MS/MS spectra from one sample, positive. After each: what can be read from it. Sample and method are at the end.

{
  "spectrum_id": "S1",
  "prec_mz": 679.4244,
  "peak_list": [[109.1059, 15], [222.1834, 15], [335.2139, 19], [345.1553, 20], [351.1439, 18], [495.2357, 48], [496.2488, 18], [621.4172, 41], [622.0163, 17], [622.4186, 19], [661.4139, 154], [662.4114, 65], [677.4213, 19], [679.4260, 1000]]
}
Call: Losses from the precursor: H2O to 661.4139. Elutes at 5.0 min.

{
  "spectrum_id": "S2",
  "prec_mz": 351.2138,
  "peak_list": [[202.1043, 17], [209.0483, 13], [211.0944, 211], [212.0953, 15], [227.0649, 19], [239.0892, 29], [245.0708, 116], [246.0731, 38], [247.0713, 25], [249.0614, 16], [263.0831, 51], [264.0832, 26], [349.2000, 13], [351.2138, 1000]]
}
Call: A weak lead: FA 18:2;O3, C18H32O5, [M+Na]+. Elutes at 5.2 min.

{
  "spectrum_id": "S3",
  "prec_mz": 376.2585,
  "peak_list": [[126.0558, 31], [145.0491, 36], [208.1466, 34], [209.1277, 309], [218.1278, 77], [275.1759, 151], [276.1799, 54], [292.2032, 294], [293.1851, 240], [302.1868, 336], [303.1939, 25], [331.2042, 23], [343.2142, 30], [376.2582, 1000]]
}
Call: Tentatively CC(C)(C)C(=O)Nc1cc(NC(=O)C(C)(C)C)cc(NC(=O)C(C)(C)C)c1 (C21H33N3O3, [M+H]+). Class: Benzene and substituted derivatives. Confidence 0.68. Elutes at 5.2 min.
Annotated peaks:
m/z 376.2582 precursor
m/z 331.2042 C19H27N2O3+ loss of C2H7N
m/z 302.1868 C17H24N3O2+ loss of C4H10O
m/z 293.1851 C16H25N2O3+ loss of C5H9N
m/z 292.2032 C16H26N3O2+ loss of C5H8O
m/z 275.1759 C16H23N2O2+
m/z 126.0558 C6H8NO2+
Structure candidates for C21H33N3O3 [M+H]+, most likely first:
CC(C)(C)C(=O)Nc1cc(NC(=O)C(C)(C)C)cc(NC(=O)C(C)(C)C)c1 0.68
none of these 0.32

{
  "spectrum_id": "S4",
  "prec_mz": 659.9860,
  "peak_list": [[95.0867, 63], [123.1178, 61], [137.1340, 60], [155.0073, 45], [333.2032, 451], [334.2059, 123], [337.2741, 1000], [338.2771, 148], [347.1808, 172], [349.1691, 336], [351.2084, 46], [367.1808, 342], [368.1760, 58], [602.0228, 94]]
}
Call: Fragments with one fitting formula: 137.1340 C10H17+, 123.1178 C9H15+, 95.0867 C7H11+. Elutes at 5.3 min.

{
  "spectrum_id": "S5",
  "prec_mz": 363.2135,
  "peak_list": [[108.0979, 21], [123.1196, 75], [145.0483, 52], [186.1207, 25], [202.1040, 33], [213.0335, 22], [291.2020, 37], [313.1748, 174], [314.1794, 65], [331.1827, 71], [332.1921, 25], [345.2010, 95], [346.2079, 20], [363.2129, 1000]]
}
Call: Best ion formula, uncertain: C19H32NaO5+. This scan alone may not settle the call. Elutes at 5.5 min.

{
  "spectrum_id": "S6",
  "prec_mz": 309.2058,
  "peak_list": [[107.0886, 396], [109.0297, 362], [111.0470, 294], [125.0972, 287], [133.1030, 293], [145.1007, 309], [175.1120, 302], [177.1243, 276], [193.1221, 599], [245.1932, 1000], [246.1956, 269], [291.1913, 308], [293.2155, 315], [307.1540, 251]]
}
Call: Composition C18H29O4+; not identified further. Much of the strong signal is not assigned to this ion. Elutes at 5.6 min.

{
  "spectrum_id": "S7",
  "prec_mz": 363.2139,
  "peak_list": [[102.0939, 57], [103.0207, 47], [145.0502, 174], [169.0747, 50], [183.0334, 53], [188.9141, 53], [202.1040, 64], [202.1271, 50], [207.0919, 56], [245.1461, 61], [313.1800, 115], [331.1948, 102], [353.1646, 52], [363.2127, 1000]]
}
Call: Best ion formula, uncertain: C19H32NaO5+. This scan alone may not settle the call. Elutes at 5.6 min.

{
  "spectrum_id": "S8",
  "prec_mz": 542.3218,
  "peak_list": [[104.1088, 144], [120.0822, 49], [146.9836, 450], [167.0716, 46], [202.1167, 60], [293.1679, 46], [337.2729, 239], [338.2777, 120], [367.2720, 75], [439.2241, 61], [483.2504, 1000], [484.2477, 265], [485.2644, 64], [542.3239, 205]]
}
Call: Likely formula C26H50NO7P ([M+Na]+, ion C26H50NNaO7P+). Class: Glycerophospholipids. Confidence 0.94. Elutes at 5.8 min.
Annotated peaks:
m/z 542.3239 precursor
m/z 485.2644 C23H43NaO7P+ loss of C3H7N
m/z 484.2477 C22H40NNaO7P+ loss of C4H10
m/z 483.2504 C23H41NaO7P+ loss of C3H9N
m/z 439.2241 C21H37NaO6P+
m/z 167.0716 C9H11O3+
m/z 146.9836 C4H4O4P+
m/z 120.0822 C8H10N+

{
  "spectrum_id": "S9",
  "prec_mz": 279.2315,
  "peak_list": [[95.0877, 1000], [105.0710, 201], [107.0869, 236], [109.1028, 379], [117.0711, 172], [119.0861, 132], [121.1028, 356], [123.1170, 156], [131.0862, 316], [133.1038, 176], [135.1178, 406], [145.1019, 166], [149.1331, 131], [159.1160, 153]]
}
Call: Composition C18H31O2+; not identified further. Much of the strong signal is not assigned to this ion. Elutes at 6.0 min.

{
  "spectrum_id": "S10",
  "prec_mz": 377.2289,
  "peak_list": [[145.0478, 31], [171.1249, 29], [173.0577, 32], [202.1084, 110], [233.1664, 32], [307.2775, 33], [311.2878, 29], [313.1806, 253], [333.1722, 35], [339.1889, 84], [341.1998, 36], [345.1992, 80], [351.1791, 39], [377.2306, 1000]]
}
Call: Best ion formula, uncertain: C20H34NaO5+. This scan alone may not settle the call. Elutes at 6.1 min.

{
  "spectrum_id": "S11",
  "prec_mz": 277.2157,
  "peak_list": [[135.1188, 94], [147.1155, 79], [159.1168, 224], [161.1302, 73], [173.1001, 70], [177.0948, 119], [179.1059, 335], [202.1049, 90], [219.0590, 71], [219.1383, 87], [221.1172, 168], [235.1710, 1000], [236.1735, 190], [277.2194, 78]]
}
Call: Likely formula C18H28O2 ([M+H]+, ion C18H29O2+). Confidence 0.90. Elutes at 6.2 min.
Annotated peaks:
m/z 277.2194 precursor
m/z 235.1710 C15H23O2+ loss of C3H6
m/z 219.1383 C14H19O2+ loss of C4H10
m/z 159.1168 C12H15+

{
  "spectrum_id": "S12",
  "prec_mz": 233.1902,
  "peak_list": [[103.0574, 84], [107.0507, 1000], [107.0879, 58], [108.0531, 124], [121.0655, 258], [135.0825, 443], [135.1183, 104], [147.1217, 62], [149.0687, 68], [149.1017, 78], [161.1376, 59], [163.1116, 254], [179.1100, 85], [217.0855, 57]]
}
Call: Best ion formula, uncertain: C16H25O+. The call may need more than this one scan. Much of the strong signal is not assigned to this ion. Elutes at 6.3 min.

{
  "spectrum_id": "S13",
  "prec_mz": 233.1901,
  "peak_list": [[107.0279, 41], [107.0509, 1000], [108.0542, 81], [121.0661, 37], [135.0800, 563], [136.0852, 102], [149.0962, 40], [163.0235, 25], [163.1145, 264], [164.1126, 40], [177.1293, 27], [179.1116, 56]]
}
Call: Best ion formula, uncertain: C16H25O+. The call may need more than this one scan. Much of the strong signal is not assigned to this ion. Elutes at 6.4 min.

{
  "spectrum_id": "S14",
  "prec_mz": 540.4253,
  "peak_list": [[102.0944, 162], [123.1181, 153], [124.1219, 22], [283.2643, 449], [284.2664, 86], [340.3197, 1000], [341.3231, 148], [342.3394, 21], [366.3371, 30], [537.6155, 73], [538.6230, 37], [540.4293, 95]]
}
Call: Best ion formula, uncertain: C31H58NO6+. This scan alone may not settle the call. Elutes at 6.8 min.

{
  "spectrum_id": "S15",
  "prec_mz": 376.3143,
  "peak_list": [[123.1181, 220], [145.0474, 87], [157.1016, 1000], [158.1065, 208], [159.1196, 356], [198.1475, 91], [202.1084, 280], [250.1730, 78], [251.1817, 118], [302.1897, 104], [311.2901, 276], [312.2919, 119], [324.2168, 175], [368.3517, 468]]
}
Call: Fragments with one fitting formula: 157.1016 C12H13+, 123.1181 C9H15+. Elutes at 6.9 min.

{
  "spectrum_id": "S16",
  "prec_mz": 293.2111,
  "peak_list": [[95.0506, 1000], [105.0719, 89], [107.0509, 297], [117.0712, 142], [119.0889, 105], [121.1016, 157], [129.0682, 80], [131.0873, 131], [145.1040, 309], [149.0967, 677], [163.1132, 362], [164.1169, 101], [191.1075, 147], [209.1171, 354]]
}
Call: Fragments with one fitting formula: 163.1132 C11H15O+, 121.1016 C9H13+, 117.0712 C9H9+. Elutes at 6.9 min.

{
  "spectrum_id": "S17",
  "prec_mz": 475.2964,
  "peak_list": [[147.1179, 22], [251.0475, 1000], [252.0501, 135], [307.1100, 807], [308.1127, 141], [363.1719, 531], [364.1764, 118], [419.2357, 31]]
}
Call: Likely formula C28H43O4P ([M+H]+, ion C28H44O4P+). Confidence 0.90. Elutes at 7.0 min.
Annotated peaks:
m/z 363.1719 C20H28O4P+
m/z 307.1100 C16H20O4P+
m/z 251.0475 C12H12O4P+
Structure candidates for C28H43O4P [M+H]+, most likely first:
bis(2,4-ditert-butylphenyl) hydrogen phosphate, CC(C)(C)c1ccc(OP(=O)(O)Oc2ccc(C(C)(C)C)cc2C(C)(C)C)c(C(C)(C)C)c1 0.30
bis(2,6-ditert-butylphenyl) hydrogen phosphate, CC(C)(C)c1cccc(C(C)(C)C)c1OP(=O)(O)Oc1c(C(C)(C)C)cccc1C(C)(C)C 0.07
CC(C)(C)CC(C)(C)c1ccc(OP(=O)(O)Oc2ccc(C(C)(C)CC(C)(C)C)cc2)cc1 0.04
bis(3,5-ditert-butylphenyl) hydrogen phosphate, CC(C)(C)c1cc(OP(=O)(O)Oc2cc(C(C)(C)C)cc(C(C)(C)C)c2)cc(C(C)(C)C)c1 0.03
none of these 0.56

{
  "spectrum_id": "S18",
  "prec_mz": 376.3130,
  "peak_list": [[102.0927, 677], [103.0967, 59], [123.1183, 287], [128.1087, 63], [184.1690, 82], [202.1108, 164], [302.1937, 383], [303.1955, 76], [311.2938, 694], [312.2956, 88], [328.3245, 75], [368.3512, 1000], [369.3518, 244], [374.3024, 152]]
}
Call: Fragments with one fitting formula: 123.1183 C9H15+, 102.0927 C5H12NO+. Elutes at 7.1 min.

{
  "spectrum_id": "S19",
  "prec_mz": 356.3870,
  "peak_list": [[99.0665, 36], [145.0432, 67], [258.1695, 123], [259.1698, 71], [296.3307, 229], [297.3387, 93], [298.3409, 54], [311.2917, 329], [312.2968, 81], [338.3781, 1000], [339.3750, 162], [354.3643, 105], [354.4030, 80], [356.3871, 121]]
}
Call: Likely formula C23H49NO ([M+H]+, ion C23H50NO+). Confidence 0.89. Elutes at 7.2 min.
Annotated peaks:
m/z 356.3871 precursor
m/z 338.3781 C23H48N+ loss of H2O
m/z 296.3307 C20H42N+ loss of C3H8O

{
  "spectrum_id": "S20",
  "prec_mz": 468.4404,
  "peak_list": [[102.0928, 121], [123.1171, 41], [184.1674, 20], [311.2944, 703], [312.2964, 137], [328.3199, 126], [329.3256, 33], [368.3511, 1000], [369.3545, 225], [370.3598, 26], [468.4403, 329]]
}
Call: Tentatively CCCCCCCCCCCCCCCCCC(=O)OCCN1C(C)(C)CC(O)CC1(C)C or a related isomer (C29H57NO3, [M+H]+). Class: Fatty Acyls. Confidence 0.63. Elutes at 7.3 min.
Annotated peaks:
m/z 468.4403 precursor
m/z 368.3511 C23H46NO2+
m/z 311.2944 C20H39O2+
m/z 123.1171 C9H15+
m/z 102.0928 C5H12NO+
Structure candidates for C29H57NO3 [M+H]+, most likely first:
CCCCCCCCCCCCCCCCCC(=O)OCCN1C(C)(C)CC(O)CC1(C)C 0.63
none of these 0.37

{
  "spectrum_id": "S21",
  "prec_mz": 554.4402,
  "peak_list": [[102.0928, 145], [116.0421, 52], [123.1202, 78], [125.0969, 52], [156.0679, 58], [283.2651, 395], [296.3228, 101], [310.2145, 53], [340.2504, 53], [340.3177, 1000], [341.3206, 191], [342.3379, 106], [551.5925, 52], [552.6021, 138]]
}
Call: Composition C32H60NO6+; not identified further. This scan alone may not settle the call. Elutes at 7.3 min.

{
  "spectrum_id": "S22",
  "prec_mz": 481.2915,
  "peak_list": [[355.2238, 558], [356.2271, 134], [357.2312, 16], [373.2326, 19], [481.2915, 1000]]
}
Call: Likely formula C28H42O5 ([M+Na]+, ion C28H42NaO5+). This scan alone may not settle the call. Confidence 0.74. Elutes at 7.3 min.
Annotated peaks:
m/z 481.2915 precursor
m/z 355.2238 C21H32NaO3+
Structure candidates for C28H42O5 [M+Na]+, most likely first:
Chaxine B, CC(C)C(C)C=CC(C)C1CCC2C(=CC(=O)OC3(C)CCC(O)CC3=O)C(=O)CCC21C 0.29
none of these 0.71

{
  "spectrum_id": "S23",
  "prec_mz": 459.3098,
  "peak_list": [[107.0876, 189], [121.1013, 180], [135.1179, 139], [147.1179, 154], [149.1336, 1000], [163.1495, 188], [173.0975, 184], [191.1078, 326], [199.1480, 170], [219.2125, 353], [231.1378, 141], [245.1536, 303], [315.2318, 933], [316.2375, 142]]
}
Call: Likely formula C28H42O5 ([M+H]+, ion C28H43O5+). Confidence 0.85. Elutes at 7.3 min.
Annotated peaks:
m/z 315.2318 C21H31O2+
m/z 245.1536 C16H21O2+
m/z 231.1378 C15H19O2+
m/z 219.2125 C16H27+
m/z 199.1480 C15H19+
m/z 191.1078 C12H15O2+
m/z 173.0975 C12H13O+
m/z 163.1495 C12H19+
m/z 149.1336 C11H17+
m/z 147.1179 C11H15+
m/z 135.1179 C10H15+
m/z 121.1013 C9H13+
Structure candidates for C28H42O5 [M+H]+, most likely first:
Chaxine B, CC(C)C(C)C=CC(C)C1CCC2C(=CC(=O)OC3(C)CCC(O)CC3=O)C(=O)CCC21C 0.19
none of these 0.81

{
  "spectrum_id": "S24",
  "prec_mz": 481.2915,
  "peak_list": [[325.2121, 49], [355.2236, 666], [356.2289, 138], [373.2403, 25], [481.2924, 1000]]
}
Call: Likely formula C28H42O5 ([M+Na]+, ion C28H42NaO5+). This scan alone may not settle the call. Confidence 0.74. Elutes at 7.3 min.
Annotated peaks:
m/z 481.2924 precursor
m/z 355.2236 C21H32NaO3+
Structure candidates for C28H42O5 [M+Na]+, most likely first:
Chaxine B, CC(C)C(C)C=CC(C)C1CCC2C(=CC(=O)OC3(C)CCC(O)CC3=O)C(=O)CCC21C 0.29
none of these 0.71

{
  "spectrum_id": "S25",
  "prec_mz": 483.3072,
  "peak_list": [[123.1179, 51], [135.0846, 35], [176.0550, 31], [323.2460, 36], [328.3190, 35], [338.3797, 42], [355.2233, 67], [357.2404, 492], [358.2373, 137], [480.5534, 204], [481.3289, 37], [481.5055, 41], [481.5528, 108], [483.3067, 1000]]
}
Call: Likely formula C28H44O5 ([M+Na]+, ion C28H44NaO5+). This scan alone may not settle the call. Confidence 0.79. Elutes at 7.5 min.
Annotated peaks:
m/z 483.3067 precursor
m/z 357.2404 C21H34NaO3+
m/z 355.2233 C21H32NaO3+
m/z 123.1179 C9H15+

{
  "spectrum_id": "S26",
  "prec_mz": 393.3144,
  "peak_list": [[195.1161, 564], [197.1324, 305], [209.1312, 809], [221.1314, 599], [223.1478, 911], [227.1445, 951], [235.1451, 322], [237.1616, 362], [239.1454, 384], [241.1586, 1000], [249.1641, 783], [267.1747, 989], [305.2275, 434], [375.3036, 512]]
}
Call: Best ion formula, uncertain: C28H41O+. Confidence 0.80. Elutes at 7.6 min.
Annotated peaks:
m/z 375.3036 C28H39+ loss of H2O
m/z 305.2275 C23H29+ loss of C5H12O
m/z 267.1747 C19H23O+
m/z 249.1641 C19H21+
m/z 241.1586 C17H21O+
m/z 239.1454 C17H19O+
m/z 227.1445 C16H19O+
m/z 223.1478 C17H19+
m/z 197.1324 C15H17+

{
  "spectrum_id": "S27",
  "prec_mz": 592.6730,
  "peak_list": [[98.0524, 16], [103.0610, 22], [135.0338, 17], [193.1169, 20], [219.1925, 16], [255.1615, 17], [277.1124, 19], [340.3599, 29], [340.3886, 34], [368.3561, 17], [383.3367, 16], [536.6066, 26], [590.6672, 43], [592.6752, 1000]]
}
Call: Composition C41H86N+; not identified further. This scan alone may not settle the call. Elutes at 7.6 min.

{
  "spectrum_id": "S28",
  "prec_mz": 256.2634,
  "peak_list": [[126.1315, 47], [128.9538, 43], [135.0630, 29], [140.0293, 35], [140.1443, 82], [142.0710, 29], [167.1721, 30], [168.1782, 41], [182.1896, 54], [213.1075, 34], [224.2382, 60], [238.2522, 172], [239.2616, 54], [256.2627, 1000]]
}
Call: Likely formula C16H33NO ([M+H]+, ion C16H34NO+). Elutes at 8.0 min.

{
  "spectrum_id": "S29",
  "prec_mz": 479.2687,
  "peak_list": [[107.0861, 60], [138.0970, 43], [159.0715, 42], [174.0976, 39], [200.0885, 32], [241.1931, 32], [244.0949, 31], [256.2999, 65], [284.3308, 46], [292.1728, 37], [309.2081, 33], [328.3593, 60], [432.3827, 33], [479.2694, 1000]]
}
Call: Best ion formula, uncertain: C28H41NaO3P+. Another ion of the same compound would help confirm this. Elutes at 8.0 min.

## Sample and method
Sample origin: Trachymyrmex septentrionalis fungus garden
Acquired on: maXis
Study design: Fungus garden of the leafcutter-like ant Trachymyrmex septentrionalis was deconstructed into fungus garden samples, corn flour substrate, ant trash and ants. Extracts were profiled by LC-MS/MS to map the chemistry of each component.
Material: fungus garden
Method: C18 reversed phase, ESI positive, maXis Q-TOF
Extract: dichloromethane:methanol 2:1
Dataset: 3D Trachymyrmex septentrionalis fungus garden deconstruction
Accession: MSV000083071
